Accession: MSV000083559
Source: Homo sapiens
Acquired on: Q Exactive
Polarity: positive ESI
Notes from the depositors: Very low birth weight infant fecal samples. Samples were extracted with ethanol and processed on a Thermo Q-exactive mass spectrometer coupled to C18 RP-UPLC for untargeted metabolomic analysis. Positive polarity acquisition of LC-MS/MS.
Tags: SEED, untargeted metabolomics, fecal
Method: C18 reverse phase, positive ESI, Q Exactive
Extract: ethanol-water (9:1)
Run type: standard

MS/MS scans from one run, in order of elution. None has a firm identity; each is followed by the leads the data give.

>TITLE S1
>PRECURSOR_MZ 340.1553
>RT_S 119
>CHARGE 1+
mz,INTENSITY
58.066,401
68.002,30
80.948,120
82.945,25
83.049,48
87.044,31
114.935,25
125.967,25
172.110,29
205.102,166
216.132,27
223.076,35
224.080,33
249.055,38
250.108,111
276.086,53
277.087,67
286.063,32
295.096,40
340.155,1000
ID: Composition C20H22NO4+; not identified further. This scan alone may not settle the call. Estimated probability 0.94.

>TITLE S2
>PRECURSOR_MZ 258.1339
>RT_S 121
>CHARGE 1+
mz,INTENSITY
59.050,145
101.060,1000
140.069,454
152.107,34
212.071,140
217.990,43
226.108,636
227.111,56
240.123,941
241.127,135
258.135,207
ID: Losses from the precursor: H2O to 240.123, CH4O to 226.108. Best ion formula, uncertain: C12H20NO5+. Estimated probability 0.50.
Possible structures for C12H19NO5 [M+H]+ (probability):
  6% COC(=O)CCCN(C)C(=O)C(C)=C(C)C(=O)O
  4% COC(=O)C1CCCN1C(=O)C(C)C(C)C(=O)O
  3% COC(=O)CCCNC(=O)C1C(C(=O)O)C1(C)C
  87% other

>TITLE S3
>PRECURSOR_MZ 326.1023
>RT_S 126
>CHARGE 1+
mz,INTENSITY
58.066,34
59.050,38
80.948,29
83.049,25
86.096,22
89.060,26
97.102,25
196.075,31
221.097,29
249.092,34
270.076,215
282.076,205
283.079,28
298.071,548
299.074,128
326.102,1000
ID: Losses from the precursor: C2H4 to 298.071. C18H16NO5+; most likely C18H15NO5 as [M+H]+. No structure assigned. Estimated probability 0.73.

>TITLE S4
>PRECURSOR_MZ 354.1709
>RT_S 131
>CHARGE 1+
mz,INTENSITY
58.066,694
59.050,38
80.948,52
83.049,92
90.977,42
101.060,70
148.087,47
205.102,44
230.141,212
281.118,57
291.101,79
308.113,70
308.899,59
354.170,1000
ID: Best ion formula, uncertain: C21H24NO4+. Estimated probability 0.81.

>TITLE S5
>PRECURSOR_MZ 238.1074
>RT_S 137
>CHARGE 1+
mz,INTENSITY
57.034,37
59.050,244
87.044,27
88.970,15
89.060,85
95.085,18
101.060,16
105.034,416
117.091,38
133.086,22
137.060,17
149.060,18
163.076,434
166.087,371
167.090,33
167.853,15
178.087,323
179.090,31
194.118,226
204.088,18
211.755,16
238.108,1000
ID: Losses from the precursor: CO2 to 194.118, C2H4O2 to 178.087, C2H5NO2 to 163.076. C12H16NO4+; most likely C12H15NO4 as [M+H]+. No structure assigned. Estimated probability 0.75.

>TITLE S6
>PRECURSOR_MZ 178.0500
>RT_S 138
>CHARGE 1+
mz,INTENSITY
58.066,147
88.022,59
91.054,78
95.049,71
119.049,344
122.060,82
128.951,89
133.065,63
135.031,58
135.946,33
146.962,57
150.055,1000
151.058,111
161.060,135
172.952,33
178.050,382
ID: Losses from the precursor: CO to 150.055. C9H8NO3+; most likely C9H7NO3 as [M+H]+. No structure assigned. Estimated probability 0.89.

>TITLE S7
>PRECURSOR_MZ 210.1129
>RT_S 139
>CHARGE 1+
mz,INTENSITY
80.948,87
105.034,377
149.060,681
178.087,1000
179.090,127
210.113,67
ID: Losses from the precursor: CH4O to 178.087. C11H16NO3+; most likely C11H15NO3 as [M+H]+. No structure assigned. Estimated probability 0.85.

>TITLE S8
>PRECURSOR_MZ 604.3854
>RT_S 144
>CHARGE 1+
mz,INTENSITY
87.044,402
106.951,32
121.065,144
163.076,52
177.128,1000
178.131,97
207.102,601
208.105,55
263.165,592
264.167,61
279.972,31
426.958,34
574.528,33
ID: [M+NH4]+ of C34H50O8, probably Cc1cc(CCC(=O)OCCOCCOCCOC(=O)CCc2cc(C)c(O)c(C(C)(C)C)c2)cc(C(C)(C)C)c1O. Class: Benzene and substituted derivatives. Estimated probability 0.85.
Possible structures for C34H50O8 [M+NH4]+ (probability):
  85% Cc1cc(CCC(=O)OCCOCCOCCOC(=O)CCc2cc(C)c(O)c(C(C)(C)C)c2)cc(C(C)(C)C)c1O
  15% other

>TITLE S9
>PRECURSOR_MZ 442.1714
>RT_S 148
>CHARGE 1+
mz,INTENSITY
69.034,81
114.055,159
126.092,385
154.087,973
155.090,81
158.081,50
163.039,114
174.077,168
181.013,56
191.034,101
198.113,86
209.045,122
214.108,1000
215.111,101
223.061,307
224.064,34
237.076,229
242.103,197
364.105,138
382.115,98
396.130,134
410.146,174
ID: Losses from the precursor: CH4O to 410.146, C2H6O to 396.130. Formula candidates: C20H28NO10+, score 0.30; C24H28NO5S+, score 0.08. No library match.

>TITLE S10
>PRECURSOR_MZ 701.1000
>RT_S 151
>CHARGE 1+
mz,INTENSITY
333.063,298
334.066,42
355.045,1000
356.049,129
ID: Formula candidates: C31H25O19+, score 0.34. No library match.

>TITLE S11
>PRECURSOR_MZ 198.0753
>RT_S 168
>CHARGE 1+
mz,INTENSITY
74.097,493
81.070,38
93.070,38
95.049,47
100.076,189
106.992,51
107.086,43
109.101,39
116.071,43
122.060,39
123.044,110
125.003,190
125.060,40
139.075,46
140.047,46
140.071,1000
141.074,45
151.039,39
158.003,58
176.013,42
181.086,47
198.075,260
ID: Losses from the precursor: C2H5NO2 to 123.044. C9H12NO4+; most likely C9H11NO4 as [M+H]+. No structure assigned. Estimated probability 0.79.

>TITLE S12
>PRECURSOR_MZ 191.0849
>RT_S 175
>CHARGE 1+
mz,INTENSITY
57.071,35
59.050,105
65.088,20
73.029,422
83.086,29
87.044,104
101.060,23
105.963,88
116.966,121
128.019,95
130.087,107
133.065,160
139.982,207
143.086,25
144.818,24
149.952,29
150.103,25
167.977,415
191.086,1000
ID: Best ion formula, uncertain: C15H11+. Possibly formed in the source. Some main peaks are unassigned, so the spectrum may be mixed.

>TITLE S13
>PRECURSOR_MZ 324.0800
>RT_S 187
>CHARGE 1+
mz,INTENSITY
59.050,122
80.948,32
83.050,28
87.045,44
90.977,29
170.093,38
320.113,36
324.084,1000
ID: Low-mass fragments fit 87.045 C4H7O2+, 59.050 C3H7O+. No confident formula. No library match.

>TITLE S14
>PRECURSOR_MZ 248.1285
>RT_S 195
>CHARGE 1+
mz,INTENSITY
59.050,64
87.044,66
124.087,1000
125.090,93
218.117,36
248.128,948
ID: Low-mass fragments fit 87.044 C4H7O2+, 59.050 C3H7O+. Formula candidates: C14H18NO3+, score 0.89. Top candidate: [M+H]+ of C14H17NO3. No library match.

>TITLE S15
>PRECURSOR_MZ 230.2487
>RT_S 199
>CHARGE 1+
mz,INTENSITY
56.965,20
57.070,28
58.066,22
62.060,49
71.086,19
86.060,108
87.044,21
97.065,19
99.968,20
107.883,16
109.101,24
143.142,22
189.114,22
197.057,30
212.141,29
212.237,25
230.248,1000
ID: Losses from the precursor: H2O to 212.237. Best ion formula, uncertain: C14H32NO+.

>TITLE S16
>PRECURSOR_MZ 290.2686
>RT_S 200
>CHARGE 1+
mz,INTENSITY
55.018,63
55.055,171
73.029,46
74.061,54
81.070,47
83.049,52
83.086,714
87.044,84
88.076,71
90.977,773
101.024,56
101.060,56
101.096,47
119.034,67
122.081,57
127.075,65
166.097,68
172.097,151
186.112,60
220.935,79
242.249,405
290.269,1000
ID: Low-mass fragments fit 88.076 C4H10NO+, 87.044 C4H7O2+, 83.086 C6H11+, 55.055 C4H7+, 55.018 C3H3O+. No confident formula. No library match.

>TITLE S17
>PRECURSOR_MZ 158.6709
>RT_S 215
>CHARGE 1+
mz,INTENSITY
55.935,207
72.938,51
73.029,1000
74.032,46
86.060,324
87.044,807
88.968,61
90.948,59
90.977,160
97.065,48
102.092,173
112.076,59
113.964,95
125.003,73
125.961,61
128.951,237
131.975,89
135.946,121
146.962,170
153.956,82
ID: No confident formula. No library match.

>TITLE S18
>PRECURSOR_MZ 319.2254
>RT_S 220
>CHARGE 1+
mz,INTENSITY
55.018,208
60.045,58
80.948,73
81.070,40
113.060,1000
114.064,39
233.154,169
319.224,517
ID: Best ion formula, uncertain: C20H31O3+. This scan alone may not settle the call. Estimated probability 0.78.
Possible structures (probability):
  14% alprostadil, CCCCCC(O)C=CC1C(O)CC(=O)C1CCCCCCC(=O)O as [M+H-2H2O]+
  3% Prostaglandin A1, CCCCCC(O)C=CC1C=CC(=O)C1CCCCCCC(=O)O as [M+H-H2O]+
  83% other

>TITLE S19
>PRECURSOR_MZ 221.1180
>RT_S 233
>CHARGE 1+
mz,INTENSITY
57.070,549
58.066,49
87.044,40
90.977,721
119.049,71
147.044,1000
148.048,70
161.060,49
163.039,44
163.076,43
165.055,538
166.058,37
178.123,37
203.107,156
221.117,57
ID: Losses from the precursor: H2O to 203.107, C4H8 to 165.055. C13H17O3+; most likely C13H16O3 as [M+H]+. No structure assigned. This scan alone may not settle the call. Estimated probability 0.92.
Possible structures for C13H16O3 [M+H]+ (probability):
  37% 3-(3-tert-butyl-4-hydroxyphenyl)prop-2-enoic acid, CC(C)(C)c1cc(C=CC(=O)O)ccc1O
  6% 3-(5-tert-butyl-2-hydroxyphenyl)prop-2-enoic acid, CC(C)(C)c1ccc(O)c(C=CC(=O)O)c1
  57% other

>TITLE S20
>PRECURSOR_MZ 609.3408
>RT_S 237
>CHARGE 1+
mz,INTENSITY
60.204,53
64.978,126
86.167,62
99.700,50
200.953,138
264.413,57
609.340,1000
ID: Composition C34H50NaO8+; not identified further. Another ion of the same compound would help confirm this.

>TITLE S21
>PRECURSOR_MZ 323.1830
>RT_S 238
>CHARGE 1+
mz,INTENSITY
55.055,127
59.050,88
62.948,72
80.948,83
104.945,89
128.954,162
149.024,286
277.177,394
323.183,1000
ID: Losses from the precursor: CH2O2 to 277.177. Low-mass fragments fit 59.050 C3H7O+, 55.055 C4H7+. No confident formula. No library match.

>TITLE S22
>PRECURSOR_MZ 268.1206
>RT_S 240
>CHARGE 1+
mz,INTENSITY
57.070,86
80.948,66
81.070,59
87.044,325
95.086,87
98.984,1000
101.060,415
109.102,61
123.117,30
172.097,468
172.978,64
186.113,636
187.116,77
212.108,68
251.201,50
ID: Low-mass fragments fit 87.044 C4H7O2+, 57.070 C4H9+. No confident formula. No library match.
